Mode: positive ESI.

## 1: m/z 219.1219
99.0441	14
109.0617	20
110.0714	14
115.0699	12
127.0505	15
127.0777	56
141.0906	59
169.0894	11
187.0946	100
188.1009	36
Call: Tentative composition C10H19O5+. The call may need more than this one scan. Eluted at 167 s.
Peak formulas, by exact mass: 187.0946 C9H15O4+ | 141.0906 C8H13O2+ | 99.0441 C5H7O2+

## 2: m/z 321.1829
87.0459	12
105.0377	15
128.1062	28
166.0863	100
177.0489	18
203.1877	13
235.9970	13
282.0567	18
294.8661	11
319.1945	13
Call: Tentative composition C17H25N2O4+. This scan alone may not settle the call. Some main peaks are unassigned, so the spectrum may be mixed. Eluted at 206 s.

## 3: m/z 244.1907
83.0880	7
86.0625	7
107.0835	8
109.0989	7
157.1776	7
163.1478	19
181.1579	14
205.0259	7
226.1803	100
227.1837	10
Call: Tentative composition C13H26NO3+. This scan alone may not settle the call. Eluted at 254 s.
Peak formulas, by exact mass: 226.1803 C13H24NO2+ | 181.1579 C12H21O+ | 163.1478 C12H19+

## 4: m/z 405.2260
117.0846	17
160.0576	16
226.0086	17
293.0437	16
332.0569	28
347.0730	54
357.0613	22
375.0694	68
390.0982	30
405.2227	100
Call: No confident match or formula. Eluted at 358 s.

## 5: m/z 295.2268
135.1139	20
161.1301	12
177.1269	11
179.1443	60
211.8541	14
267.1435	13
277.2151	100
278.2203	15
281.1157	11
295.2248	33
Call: Ion C18H31O3+, likely [M+H]+ of C18H30O3; structure open. Eluted at 450 s.

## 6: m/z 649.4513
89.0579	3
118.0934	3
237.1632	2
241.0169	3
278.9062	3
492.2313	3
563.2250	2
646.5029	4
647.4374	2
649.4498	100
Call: Tentative composition C32H66NaO11+. This ion alone may not settle the call. Eluted at 504 s.

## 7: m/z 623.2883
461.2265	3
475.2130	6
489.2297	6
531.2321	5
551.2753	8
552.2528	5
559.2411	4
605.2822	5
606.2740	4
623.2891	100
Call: Unassigned. Eluted at 603 s.

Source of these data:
Organism: Citrus sinensis
Mass spectrometer: maXis 4G
Sample: material: leaf; extract: ethanol (100%)
Data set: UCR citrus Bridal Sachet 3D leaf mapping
